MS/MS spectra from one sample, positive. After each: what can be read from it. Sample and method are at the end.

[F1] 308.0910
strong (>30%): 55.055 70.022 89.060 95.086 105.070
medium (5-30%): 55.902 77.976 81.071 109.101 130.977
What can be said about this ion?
Tentative composition C18H14NO4+. This scan alone may not settle the call. It comes off at 574 s.

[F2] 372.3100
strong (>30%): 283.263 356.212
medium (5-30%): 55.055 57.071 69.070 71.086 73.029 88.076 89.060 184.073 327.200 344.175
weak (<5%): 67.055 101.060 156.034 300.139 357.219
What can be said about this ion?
Tentative composition C21H42NO4+. This scan alone may not settle the call. (p = 0.69). It comes off at 575 s.
Annotated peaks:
55.055 C4H7+
57.071 C4H9+
69.070 C5H9+
71.086 C5H11+
73.029 C3H5O2+
88.076 C4H10NO+
283.263 C18H35O2+ (loss of C3H7NO2)

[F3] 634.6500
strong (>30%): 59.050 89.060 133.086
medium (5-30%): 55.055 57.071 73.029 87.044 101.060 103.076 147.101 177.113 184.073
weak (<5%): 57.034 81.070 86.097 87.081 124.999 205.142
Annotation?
Small ions: 89.060 C4H9O2+, 87.044 C4H7O2+, 73.029 C3H5O2+, 59.050 C3H7O+, 57.071 C4H9+, 55.055 C4H7+. No formula scored well. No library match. It comes off at 575 s.

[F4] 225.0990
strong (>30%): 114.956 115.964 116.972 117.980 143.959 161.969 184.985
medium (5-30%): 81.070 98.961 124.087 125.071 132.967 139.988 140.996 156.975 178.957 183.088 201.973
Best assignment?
Reads as inorganic or metal-containing ion. This scan alone may not settle the call. (p = 0.78). It comes off at 575 s.

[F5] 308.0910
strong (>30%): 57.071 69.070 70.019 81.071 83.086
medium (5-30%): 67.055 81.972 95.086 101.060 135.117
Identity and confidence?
Tentative composition C18H14NO4+. This scan alone may not settle the call. It comes off at 575 s.

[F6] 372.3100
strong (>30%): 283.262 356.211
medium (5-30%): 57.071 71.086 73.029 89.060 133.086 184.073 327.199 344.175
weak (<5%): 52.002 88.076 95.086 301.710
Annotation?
Tentative composition C21H42NO4+. This scan alone may not settle the call. (p = 0.70). It comes off at 576 s.
Annotated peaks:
57.071 C4H9+
71.086 C5H11+
73.029 C3H5O2+
88.076 C4H10NO+
95.086 C7H11+
283.262 C18H35O2+ (loss of C3H7NO2)

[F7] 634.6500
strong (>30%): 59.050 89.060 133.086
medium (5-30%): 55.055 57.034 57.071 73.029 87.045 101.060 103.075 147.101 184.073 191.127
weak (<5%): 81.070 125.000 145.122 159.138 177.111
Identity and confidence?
Small ions: 89.060 C4H9O2+, 87.045 C4H7O2+, 73.029 C3H5O2+, 59.050 C3H7O+, 57.071 C4H9+, 57.034 C3H5O+, 55.055 C4H7+. No formula scored well. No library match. It comes off at 576 s.

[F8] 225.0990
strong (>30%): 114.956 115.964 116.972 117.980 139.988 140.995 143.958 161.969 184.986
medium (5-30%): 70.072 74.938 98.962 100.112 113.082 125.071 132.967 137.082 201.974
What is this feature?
Reads as inorganic or metal-containing ion. This scan alone may not settle the call. (p = 0.78). It comes off at 576 s.

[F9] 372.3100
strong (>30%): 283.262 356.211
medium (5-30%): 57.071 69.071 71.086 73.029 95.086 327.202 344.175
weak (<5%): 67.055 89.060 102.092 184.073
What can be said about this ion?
Tentative composition C21H42NO4+. This scan alone may not settle the call. (p = 0.70). It comes off at 577 s.
Annotated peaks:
57.071 C4H9+
67.055 C5H7+
69.071 C5H9+
71.086 C5H11+
73.029 C3H5O2+
95.086 C7H11+
102.092 C5H12NO+
283.262 C18H35O2+ (loss of C3H7NO2)

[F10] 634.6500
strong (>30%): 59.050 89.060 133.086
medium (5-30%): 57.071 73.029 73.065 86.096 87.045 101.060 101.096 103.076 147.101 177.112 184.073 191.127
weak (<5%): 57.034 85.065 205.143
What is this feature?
Small ions: 89.060 C4H9O2+, 87.045 C4H7O2+, 86.096 C5H12N+, 73.029 C3H5O2+, 59.050 C3H7O+, 57.071 C4H9+. No formula scored well. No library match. It comes off at 577 s.

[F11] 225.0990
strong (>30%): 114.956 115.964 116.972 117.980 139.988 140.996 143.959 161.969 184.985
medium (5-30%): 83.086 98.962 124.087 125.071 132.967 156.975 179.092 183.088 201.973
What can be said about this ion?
Reads as inorganic or metal-containing ion. This scan alone may not settle the call. (p = 0.78). It comes off at 578 s.

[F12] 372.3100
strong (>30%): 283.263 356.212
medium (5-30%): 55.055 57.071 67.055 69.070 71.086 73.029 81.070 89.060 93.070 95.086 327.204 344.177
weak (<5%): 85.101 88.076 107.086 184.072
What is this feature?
Tentative composition C21H42NO4+. (p = 0.63). It comes off at 578 s.
Annotated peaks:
55.055 C4H7+
57.071 C4H9+
67.055 C5H7+
69.070 C5H9+
71.086 C5H11+
73.029 C3H5O2+
81.070 C6H9+
85.101 C6H13+
88.076 C4H10NO+
93.070 C7H9+
95.086 C7H11+
107.086 C8H11+
283.263 C18H35O2+ (loss of C3H7NO2)

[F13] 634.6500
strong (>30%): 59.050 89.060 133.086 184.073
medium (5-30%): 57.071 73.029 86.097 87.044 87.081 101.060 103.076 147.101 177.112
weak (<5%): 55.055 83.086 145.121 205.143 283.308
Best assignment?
Small ions: 89.060 C4H9O2+, 87.044 C4H7O2+, 86.097 C5H12N+, 73.029 C3H5O2+, 59.050 C3H7O+, 57.071 C4H9+. No formula scored well. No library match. It comes off at 579 s.

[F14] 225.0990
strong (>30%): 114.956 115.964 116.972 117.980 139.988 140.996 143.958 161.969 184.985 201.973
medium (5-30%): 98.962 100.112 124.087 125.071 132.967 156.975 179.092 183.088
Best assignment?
Reads as inorganic or metal-containing ion. This scan alone may not settle the call. (p = 0.78). It comes off at 579 s.

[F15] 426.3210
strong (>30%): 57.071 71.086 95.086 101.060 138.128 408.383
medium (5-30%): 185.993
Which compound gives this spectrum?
Tentative composition C24H44NO5+. This scan alone may not settle the call. (p = 0.73). It comes off at 579 s.
Ranked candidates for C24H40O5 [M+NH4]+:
Muricholic acid, CC(CCC(=O)O)C1CCC2C3C(O)C(O)C4CC(O)CCC4(C)C3CCC12C, p=0.21
something else, p=0.79
Annotated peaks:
57.071 C4H9+
71.086 C5H11+
95.086 C7H11+
101.060 C5H9O2+
138.128 C9H16N+

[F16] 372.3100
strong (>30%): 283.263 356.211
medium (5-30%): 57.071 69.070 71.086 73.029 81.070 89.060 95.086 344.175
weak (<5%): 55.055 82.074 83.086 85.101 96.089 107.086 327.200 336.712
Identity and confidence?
Tentative composition C21H42NO4+. (p = 0.63). It comes off at 579 s.
Annotated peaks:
57.071 C4H9+
69.070 C5H9+
71.086 C5H11+
73.029 C3H5O2+
81.070 C6H9+
83.086 C6H11+
95.086 C7H11+
107.086 C8H11+
283.263 C18H35O2+ (loss of C3H7NO2)

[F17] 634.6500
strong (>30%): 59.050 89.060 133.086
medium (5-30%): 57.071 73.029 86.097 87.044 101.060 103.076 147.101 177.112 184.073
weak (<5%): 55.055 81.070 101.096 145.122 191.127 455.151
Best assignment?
Small ions: 89.060 C4H9O2+, 87.044 C4H7O2+, 86.097 C5H12N+, 73.029 C3H5O2+, 59.050 C3H7O+, 57.071 C4H9+. No formula scored well. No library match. It comes off at 580 s.

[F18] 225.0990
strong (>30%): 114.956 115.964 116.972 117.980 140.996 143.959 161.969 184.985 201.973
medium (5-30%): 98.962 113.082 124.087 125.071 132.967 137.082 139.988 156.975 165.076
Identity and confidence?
Reads as inorganic or metal-containing ion. This scan alone may not settle the call. (p = 0.78). It comes off at 580 s.

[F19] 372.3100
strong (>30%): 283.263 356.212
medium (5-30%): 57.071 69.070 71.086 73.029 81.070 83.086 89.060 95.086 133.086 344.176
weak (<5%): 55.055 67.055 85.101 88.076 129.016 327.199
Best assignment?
Tentative composition C21H42NO4+. This scan alone may not settle the call. (p = 0.70). It comes off at 581 s.
Annotated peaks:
55.055 C4H7+
57.071 C4H9+
67.055 C5H7+
69.070 C5H9+
71.086 C5H11+
73.029 C3H5O2+
81.070 C6H9+
83.086 C6H11+
85.101 C6H13+
88.076 C4H10NO+
95.086 C7H11+
283.263 C18H35O2+ (loss of C3H7NO2)

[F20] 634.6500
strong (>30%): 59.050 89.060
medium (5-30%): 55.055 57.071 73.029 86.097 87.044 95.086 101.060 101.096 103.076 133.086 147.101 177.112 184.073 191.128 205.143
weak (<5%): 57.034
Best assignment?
Small ions: 95.086 C7H11+, 89.060 C4H9O2+, 87.044 C4H7O2+, 86.097 C5H12N+, 73.029 C3H5O2+, 59.050 C3H7O+, 57.071 C4H9+, 55.055 C4H7+. No formula scored well. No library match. It comes off at 581 s.

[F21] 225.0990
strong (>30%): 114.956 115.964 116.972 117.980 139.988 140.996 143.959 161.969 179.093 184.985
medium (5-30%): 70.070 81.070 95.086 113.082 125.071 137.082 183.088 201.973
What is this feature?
Reads as inorganic or metal-containing ion. This scan alone may not settle the call. (p = 0.78). It comes off at 581 s.

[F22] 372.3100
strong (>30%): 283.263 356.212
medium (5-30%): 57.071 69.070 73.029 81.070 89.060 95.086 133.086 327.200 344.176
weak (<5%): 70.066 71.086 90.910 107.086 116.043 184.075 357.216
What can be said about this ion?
Tentative composition C21H42NO4+. This scan alone may not settle the call. (p = 0.70). It comes off at 582 s.
Annotated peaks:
57.071 C4H9+
69.070 C5H9+
70.066 C4H8N+
71.086 C5H11+
73.029 C3H5O2+
81.070 C6H9+
95.086 C7H11+
283.263 C18H35O2+ (loss of C3H7NO2)

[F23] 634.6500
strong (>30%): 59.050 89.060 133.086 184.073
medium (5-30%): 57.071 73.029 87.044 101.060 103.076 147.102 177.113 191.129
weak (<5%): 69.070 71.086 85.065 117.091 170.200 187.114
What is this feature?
Small ions: 89.060 C4H9O2+, 87.044 C4H7O2+, 73.029 C3H5O2+, 59.050 C3H7O+, 57.071 C4H9+. No formula scored well. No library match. It comes off at 582 s.

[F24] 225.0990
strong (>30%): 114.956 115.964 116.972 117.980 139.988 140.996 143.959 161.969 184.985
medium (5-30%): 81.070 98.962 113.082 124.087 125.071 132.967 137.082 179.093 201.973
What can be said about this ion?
Reads as inorganic or metal-containing ion. This scan alone may not settle the call. (p = 0.78). It comes off at 582 s.

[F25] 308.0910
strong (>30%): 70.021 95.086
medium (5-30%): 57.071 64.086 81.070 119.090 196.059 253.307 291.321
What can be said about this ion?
Small ions: 95.086 C7H11+, 81.070 C6H9+, 57.071 C4H9+. No formula scored well. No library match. It comes off at 583 s.

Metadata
Organism or sample type: Papio
Mass spectrometer: Q Exactive
Preparation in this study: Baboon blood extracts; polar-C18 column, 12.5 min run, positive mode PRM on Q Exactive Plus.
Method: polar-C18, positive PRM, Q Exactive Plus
Material: blood
Dataset: Massive UTEP BB Pos PRM 04192019
